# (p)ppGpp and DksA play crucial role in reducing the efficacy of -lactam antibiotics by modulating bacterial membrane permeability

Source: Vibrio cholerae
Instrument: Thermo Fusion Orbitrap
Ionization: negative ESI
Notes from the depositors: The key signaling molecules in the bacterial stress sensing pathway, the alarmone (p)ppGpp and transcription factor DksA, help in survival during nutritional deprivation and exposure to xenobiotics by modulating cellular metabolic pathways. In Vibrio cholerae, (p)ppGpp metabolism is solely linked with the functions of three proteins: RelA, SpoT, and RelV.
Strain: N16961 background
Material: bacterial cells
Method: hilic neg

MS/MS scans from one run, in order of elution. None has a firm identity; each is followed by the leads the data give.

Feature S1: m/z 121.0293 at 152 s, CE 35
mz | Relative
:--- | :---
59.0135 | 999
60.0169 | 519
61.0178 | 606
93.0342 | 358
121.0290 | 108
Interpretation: C7H5O2-; most likely C7H6O2 as [M-H]-. No structure assigned.

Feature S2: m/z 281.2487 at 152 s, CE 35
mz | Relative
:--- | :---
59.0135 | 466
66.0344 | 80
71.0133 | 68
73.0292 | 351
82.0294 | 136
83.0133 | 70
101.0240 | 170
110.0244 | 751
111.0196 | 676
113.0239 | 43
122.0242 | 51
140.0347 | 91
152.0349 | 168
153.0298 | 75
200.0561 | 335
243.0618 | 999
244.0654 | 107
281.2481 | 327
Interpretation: Formula: undetermined. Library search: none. The spectrum may be mixed.

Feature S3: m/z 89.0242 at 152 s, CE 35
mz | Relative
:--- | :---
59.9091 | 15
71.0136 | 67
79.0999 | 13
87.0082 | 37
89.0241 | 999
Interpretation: Best ion formula, uncertain: C3H5O3-. (p = 0.78).
Candidates for C3H6O3 [M-H]-, with the chance of each: 0.16 Lactic acid, CC(O)C(=O)O | 0.09 Dihydroxyacetone, O=C(CO)CO | 0.75 none of these
Annotated peaks: 71.0136 C3H3O2- (H2O lost) | 89.0241 C3H5O3- (precursor)

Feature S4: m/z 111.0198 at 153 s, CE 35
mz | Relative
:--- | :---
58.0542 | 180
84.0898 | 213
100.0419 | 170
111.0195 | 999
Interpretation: Ion formula C4H3N2O2-; adduct and structure open. May be an in-source fragment.

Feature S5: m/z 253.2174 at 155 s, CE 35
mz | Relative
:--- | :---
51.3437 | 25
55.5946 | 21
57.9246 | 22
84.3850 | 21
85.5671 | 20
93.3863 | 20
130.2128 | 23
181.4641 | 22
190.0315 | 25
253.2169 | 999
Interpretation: Best ion formula, uncertain: C16H29O2-. This scan alone may not settle the call.

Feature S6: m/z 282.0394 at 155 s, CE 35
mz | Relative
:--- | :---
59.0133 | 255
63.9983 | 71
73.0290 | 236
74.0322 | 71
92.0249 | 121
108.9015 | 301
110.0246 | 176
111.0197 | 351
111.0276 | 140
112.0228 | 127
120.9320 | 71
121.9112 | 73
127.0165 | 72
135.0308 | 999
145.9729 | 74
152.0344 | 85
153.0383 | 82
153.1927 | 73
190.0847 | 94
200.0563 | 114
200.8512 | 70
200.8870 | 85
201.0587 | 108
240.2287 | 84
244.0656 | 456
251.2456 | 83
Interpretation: Formula: undetermined. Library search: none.

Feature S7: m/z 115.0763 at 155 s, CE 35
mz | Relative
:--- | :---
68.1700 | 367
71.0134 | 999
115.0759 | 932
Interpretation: C6H11O2-; most likely C6H12O2 as [M-H]-. No structure assigned. This scan alone may not settle the call. (p = 0.75).
Annotated peaks: 71.0134 C3H3O2- (C3H8 lost) | 115.0759 C6H11O2- (precursor)

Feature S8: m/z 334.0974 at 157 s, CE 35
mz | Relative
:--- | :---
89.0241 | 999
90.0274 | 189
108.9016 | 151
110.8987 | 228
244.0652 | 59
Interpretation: Candidate ion formulas, none certain: C13H22NO5P2-, score 0.08. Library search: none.

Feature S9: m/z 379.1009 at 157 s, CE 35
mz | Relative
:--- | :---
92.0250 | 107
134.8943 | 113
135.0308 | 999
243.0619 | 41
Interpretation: Formula: undetermined. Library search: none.

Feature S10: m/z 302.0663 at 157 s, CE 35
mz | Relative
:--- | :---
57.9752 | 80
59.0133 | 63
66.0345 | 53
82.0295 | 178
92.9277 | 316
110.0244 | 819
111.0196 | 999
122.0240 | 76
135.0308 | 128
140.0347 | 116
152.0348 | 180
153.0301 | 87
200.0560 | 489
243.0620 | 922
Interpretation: [M+Cl]- of C10H13N5O4; a weak lead is Adenosine, Nc1ncnc2c1ncn2C1OC(CO)C(O)C1O or something close to it. Another ion of the same compound would help confirm this. (p = 0.59).
Annotated peaks: 59.0133 C2H3O2- | 66.0345 C4H4N- | 82.0295 C4H4NO- | 110.0244 C5H4NO2- | 111.0196 C4H3N2O2- | 135.0308 C5H3N4O- | 153.0301 C6H5N2O3-

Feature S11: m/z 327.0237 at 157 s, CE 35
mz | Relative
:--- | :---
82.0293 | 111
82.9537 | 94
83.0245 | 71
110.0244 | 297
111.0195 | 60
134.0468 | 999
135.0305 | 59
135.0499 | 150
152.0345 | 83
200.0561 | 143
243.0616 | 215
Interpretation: Formula: undetermined. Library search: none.

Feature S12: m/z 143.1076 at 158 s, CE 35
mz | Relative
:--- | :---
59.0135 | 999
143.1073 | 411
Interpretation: C8H15O2-; most likely C8H16O2 as [M-H]-. No structure assigned. This scan alone may not settle the call. (p = 0.74).
Candidates for C8H16O2 [M-H]-, with the chance of each: 0.22 Hexyl acetate, CCCCCCOC(C)=O | 0.78 none of these
Annotated peaks: 59.0135 C2H3O2- (C6H12 lost) | 143.1073 C8H15O2- (precursor)

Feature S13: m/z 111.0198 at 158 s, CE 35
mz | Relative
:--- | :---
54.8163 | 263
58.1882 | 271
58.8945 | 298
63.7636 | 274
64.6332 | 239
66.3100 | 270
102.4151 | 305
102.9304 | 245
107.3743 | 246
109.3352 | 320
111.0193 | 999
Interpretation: Ion formula C4H3N2O2-; adduct and structure open. This scan alone may not settle the call. Much of the strong signal is not assigned to this ion.

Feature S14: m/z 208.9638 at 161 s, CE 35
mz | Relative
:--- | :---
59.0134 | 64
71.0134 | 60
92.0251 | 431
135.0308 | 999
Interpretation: Formula: undetermined. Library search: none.

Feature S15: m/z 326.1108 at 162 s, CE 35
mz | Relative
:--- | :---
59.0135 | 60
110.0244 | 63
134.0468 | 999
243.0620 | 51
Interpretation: [M+CH3COO]- of C10H13N5O4, probably Adenosine, Nc1ncnc2c1ncn2C1OC(CO)C(O)C1O. Class: Purine nucleosides. (p = 0.71).
Candidates for C10H13N5O4 [M+CH3COO]-, with the chance of each: 0.71 Adenosine, Nc1ncnc2c1ncn2C1OC(CO)C(O)C1O | 0.29 none of these
Annotated peaks: 59.0135 C2H3O2- | 110.0244 C5H4NO2- | 134.0468 C5H4N5- deprotonated adenine | 243.0620 C9H11N2O6- (C3H5N3 lost)
